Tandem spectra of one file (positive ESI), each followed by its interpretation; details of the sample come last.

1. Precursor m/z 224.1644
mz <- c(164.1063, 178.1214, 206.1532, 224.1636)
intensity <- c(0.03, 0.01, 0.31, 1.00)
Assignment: Ion C13H22NO2+, likely [M+H]+ of C13H21NO2; structure open. Observed at 7.0 min.
Peaks: 224.1636 precursor; 206.1532 C13H20NO+ (loss of H2O); 164.1063 C10H14NO+ (loss of C3H8O)

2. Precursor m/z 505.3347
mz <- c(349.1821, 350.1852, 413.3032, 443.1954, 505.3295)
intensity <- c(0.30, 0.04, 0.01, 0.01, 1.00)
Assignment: Ion formula probably C24H50NaO9+. Observed at 7.0 min.
Peaks: 505.3295 precursor; 349.1821 C14H30NaO8+

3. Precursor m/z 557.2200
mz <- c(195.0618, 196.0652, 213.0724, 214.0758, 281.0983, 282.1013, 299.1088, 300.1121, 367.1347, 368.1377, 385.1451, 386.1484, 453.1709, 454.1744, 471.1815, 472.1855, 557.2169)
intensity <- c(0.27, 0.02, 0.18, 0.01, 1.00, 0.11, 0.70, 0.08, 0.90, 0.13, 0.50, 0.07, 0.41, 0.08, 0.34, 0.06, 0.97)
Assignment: [M+Na]+ of C24H38O13, probably CC(O)CC(=O)OC(C)CC(=O)OC(C)CC(=O)OC(C)CC(=O)OC(C)CC(=O)OC(C)CC(=O)O. Likely class: Carboxylic acids and derivatives. Observed at 7.1 min.
Peaks: 557.2169 precursor; 471.1815 C20H32NaO11+ (loss of C4H6O2); 453.1709 C20H30NaO10+; 385.1451 C16H26NaO9+; 367.1347 C16H24NaO8+; 299.1088 C12H20NaO7+; 281.0983 C12H18NaO6+; 213.0724 C8H14NaO5+; 195.0618 C8H12NaO4+
Structure candidates for C24H38O13 [M+Na]+, most likely first: CC(O)CC(=O)OC(C)CC(=O)OC(C)CC(=O)OC(C)CC(=O)OC(C)CC(=O)OC(C)CC(=O)O 79%; other 21%

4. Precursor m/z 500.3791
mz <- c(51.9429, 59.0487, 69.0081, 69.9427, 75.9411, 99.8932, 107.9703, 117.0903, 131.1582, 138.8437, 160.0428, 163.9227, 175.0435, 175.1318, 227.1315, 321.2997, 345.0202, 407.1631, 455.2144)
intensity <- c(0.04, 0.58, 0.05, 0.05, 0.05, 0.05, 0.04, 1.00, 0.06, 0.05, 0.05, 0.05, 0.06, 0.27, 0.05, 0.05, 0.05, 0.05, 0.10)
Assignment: Tentatively PPG (8), CC(O)COC(C)COC(C)COC(C)COC(C)COC(C)COC(C)COC(C)CO or a related isomer (C24H50O9, [M+NH4]+). Likely class: Organooxygen compounds. A better scan would help confirm this. Observed at 7.1 min.
Peaks: 175.1318 C9H19O3+; 117.0903 C6H13O2+; 59.0487 C3H7O+
Structure candidates for C24H50O9 [M+NH4]+, most likely first: PPG (8), CC(O)COC(C)COC(C)COC(C)COC(C)COC(C)COC(C)COC(C)CO 17%; CC(O)COC(C)COC(C)COC(C)COCC(C)OCC(C)OCC(C)OCC(C)O 3%; other 80%

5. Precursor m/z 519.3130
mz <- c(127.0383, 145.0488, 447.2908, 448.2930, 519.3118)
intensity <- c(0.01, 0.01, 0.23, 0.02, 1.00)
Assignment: Ion C24H48NaO10+, likely [M+Na]+ of C24H48O10; structure open. Observed at 7.2 min.
Peaks: 519.3118 precursor; 447.2908 C21H44NaO8+ (loss of C3H4O2)
Structure candidates for C24H48O10 [M+Na]+, most likely first: CCCCCCCOCCOCCOCCOCCOCCOCCOCCOCCC(=O)O 49%; other 51%

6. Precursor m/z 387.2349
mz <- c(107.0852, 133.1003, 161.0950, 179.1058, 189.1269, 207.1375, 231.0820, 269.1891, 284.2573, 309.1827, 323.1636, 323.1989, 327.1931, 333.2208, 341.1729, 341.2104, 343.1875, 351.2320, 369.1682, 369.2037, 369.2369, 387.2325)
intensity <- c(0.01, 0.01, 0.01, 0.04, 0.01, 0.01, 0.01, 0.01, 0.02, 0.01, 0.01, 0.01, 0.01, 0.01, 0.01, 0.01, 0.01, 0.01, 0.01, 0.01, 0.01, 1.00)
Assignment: Ion formula C18H36NaO7+; adduct and structure open. This ion alone may not settle the call. Observed at 7.3 min.

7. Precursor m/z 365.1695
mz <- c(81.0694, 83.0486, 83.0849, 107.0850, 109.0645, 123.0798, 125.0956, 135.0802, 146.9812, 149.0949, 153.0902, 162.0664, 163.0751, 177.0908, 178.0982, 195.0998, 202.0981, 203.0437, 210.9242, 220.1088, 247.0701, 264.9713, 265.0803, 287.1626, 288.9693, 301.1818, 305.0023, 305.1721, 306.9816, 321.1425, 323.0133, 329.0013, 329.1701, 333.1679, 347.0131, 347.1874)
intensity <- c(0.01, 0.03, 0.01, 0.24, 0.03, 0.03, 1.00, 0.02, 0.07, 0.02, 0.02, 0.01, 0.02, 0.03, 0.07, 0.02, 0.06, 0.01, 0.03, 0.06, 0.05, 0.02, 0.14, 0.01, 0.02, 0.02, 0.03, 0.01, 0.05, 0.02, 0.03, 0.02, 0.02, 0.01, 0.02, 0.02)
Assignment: Ion C14H31NaO7P+, likely [M+Na]+ of C14H31O7P; structure open. Likely class: Organic phosphoric acids and derivatives. A better scan would help confirm this. Observed at 7.3 min.
Peaks: 265.0803 C8H19NaO6P+; 247.0701 C8H17NaO5P+; 146.9812 C2H5NaO4P+; 125.0956 C8H13O+; 107.0850 C8H11+
Structure candidates for C14H31O7P [M+Na]+, most likely first: bis(2-butoxyethyl) 2-hydroxyethyl phosphate, CCCCOCCOP(=O)(OCCO)OCCOCCCC 31%; other 69%

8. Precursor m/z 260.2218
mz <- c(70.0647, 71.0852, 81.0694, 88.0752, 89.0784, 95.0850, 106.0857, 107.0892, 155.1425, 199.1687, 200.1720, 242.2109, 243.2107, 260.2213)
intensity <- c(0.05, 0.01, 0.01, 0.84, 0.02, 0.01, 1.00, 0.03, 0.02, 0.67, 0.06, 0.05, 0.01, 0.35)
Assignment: [M+H]+ of C14H29NO3, probably N,N-bis(2-hydroxyethyl)decanamide, CCCCCCCCCC(=O)N(CCO)CCO. Likely class: Fatty Acyls. Observed at 7.3 min.
Peaks: 260.2213 precursor; 242.2109 C14H28NO2+ (loss of H2O); 199.1687 C12H23O2+ (loss of C2H7NO); 106.0857 C4H12NO2+; 88.0752 C4H10NO+; 70.0647 C4H8N+
Structure candidates for C14H29NO3 [M+H]+, most likely first: N,N-bis(2-hydroxyethyl)decanamide, CCCCCCCCCC(=O)N(CCO)CCO 77%; other 23%

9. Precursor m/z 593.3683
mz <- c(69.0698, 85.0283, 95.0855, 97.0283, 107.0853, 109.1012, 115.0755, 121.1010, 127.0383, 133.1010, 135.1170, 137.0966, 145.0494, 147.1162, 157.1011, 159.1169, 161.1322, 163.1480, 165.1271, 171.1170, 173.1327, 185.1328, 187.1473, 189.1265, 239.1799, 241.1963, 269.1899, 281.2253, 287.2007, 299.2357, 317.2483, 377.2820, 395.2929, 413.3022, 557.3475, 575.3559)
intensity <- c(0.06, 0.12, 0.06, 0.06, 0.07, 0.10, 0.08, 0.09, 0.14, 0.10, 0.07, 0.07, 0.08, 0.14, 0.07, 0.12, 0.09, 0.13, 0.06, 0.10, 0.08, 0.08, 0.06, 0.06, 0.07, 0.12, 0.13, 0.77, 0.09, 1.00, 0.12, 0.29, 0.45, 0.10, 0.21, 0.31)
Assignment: Ion C33H53O9+, likely [M+H]+ of C33H52O9; structure open. Observed at 7.4 min.
Peaks: 575.3559 C33H51O8+ (loss of H2O); 413.3022 C27H41O3+; 395.2929 C27H39O2+; 299.2357 C21H31O+; 281.2253 C21H29+; 189.1265 C13H17O+; 187.1473 C14H19+; 171.1170 C13H15+; 165.1271 C11H17O+; 163.1480 C12H19+; 161.1322 C12H17+; 159.1169 C12H15+; 157.1011 C12H13+; 147.1162 C11H15+; 145.0494 C6H9O4+; 135.1170 C10H15+; 133.1010 C10H13+; 127.0383 C6H7O3+; 121.1010 C9H13+; 115.0755 C6H11O2+; 109.1012 C8H13+; 107.0853 C8H11+; 97.0283 C5H5O2+; 95.0855 C7H11+; 85.0283 C4H5O2+; 69.0698 C5H9+

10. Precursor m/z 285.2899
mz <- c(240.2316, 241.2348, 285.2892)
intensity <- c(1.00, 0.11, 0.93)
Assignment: Tentatively N-[3-(Dimethylamino)propyl]dodecanamide, CCCCCCCCCCCC(=O)NCCCN(C)C or a related isomer (C17H36N2O, [M+H]+). Observed at 7.4 min.
Peaks: 285.2892 precursor; 240.2316 C15H30NO+ (loss of C2H7N)
Structure candidates for C17H36N2O [M+H]+, most likely first: N-[3-(Dimethylamino)propyl]dodecanamide, CCCCCCCCCCCC(=O)NCCCN(C)C 52%; N-[2-(dimethylamino)ethyl]tridecanamide, CCCCCCCCCCCCC(=O)NCCN(C)C 13%; N-[3-(ethylamino)propyl]dodecanamide, CCCCCCCCCCCC(=O)NCCCNCC 7%; other 28%

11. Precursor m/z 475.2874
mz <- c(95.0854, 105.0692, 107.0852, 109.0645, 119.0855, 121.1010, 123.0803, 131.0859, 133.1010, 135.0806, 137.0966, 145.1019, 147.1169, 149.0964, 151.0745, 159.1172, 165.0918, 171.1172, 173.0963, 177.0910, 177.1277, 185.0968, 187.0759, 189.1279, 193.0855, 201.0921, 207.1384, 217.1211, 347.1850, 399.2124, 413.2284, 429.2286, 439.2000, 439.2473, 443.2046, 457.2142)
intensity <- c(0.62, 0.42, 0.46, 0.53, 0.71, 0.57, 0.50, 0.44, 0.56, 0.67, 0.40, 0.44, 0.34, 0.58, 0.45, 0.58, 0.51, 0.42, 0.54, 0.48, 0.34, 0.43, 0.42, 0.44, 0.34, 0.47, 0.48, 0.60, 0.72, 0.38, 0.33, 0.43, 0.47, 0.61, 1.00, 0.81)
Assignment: Ion formula C22H44NaO9+; adduct and structure open. This ion alone may not settle the call. Observed at 7.4 min.

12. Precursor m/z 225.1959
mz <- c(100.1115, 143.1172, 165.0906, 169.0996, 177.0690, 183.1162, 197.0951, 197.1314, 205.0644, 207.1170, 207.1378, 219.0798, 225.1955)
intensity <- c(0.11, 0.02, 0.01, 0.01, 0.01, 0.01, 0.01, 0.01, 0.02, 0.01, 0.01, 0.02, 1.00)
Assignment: [M+H]+ of C13H24N2O, probably Dicyclohexylurea, O=C(NC1CCCCC1)NC1CCCCC1. Likely class: Organic carbonic acids and derivatives. Observed at 7.5 min.
Peaks: 225.1955 precursor; 143.1172 C7H15N2O+ (loss of C6H10); 100.1115 C6H14N+
Structure candidates for C13H24N2O [M+H]+, most likely first: Dicyclohexylurea, O=C(NC1CCCCC1)NC1CCCCC1 84%; other 16%

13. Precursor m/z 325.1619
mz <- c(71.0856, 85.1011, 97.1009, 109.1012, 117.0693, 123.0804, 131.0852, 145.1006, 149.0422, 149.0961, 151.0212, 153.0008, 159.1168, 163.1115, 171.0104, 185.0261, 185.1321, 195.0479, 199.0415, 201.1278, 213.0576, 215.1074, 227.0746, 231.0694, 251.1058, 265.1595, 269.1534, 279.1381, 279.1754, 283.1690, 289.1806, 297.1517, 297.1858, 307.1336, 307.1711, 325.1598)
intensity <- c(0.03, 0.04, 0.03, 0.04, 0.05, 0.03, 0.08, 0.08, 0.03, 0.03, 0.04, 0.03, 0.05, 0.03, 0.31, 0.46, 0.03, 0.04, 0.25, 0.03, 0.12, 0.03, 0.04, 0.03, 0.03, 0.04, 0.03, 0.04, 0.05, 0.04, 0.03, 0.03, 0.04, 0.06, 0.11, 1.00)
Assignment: By mass alone: 163.1115 C11H15O+, 145.1006 C11H13+, 131.0852 C10H11+, 117.0693 C9H9+, 109.1012 C8H13+, 97.1009 C7H13+, 85.1011 C6H13+, 71.0856 C5H11+. Observed at 7.5 min.

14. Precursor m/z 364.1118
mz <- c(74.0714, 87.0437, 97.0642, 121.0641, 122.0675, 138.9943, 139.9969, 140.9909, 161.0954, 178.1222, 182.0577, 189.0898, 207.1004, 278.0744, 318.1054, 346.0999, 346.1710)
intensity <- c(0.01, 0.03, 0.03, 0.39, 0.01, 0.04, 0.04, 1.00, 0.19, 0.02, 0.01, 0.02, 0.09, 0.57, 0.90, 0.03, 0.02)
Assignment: Ion formula probably C19H21ClNO4+. What was isolated is the M+2 isotope of that ion. Observed at 7.6 min.

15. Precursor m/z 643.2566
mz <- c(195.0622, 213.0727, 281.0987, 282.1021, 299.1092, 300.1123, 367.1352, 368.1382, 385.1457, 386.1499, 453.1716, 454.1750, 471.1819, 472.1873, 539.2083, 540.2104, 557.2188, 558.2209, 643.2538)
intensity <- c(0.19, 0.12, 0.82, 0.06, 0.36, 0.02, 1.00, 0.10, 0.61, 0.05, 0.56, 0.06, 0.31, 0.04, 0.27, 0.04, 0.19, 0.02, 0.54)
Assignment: [M+Na]+ of C28H44O15, probably CC(O)CC(=O)OC(C)CC(=O)OC(C)CC(=O)OC(C)CC(=O)OC(C)CC(=O)OC(C)CC(=O)OC(C)CC(=O)O. Likely class: Carboxylic acids and derivatives. Observed at 7.7 min.
Peaks: 643.2538 precursor; 471.1819 C20H32NaO11+; 453.1716 C20H30NaO10+; 385.1457 C16H26NaO9+; 367.1352 C16H24NaO8+; 299.1092 C12H20NaO7+; 281.0987 C12H18NaO6+; 213.0727 C8H14NaO5+; 195.0622 C8H12NaO4+
Structure candidates for C28H44O15 [M+Na]+, most likely first: CC(O)CC(=O)OC(C)CC(=O)OC(C)CC(=O)OC(C)CC(=O)OC(C)CC(=O)OC(C)CC(=O)OC(C)CC(=O)O 80%; other 20%

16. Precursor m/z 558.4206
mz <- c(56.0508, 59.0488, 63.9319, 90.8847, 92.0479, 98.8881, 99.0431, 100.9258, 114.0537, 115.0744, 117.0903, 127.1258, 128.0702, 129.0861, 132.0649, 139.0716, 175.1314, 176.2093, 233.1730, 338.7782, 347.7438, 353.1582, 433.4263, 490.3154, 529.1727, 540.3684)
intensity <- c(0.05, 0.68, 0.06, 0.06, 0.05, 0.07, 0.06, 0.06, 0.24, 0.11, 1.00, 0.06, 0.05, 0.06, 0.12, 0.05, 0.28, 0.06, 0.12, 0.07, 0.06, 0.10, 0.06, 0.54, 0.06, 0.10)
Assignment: Ion formula probably C27H60NO10+. Likely class: Organooxygen compounds. Observed at 7.8 min.
Peaks: 233.1730 C12H25O4+; 175.1314 C9H19O3+; 117.0903 C6H13O2+; 115.0744 C6H11O2+; 99.0431 C5H7O2+; 59.0488 C3H7O+

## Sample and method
Source given for the study: environmental samples
Acquired on: LTQ Orbitrap Elite
This injection: latitude and longitude as deposited: 32.54 N, 117.13 W; material: seawater or river water; method: LC-MS/MS positive mode, LTQ Orbitrap Elite; site: Border Field; extract: PPL solid-phase extraction; setting: surf zone
Data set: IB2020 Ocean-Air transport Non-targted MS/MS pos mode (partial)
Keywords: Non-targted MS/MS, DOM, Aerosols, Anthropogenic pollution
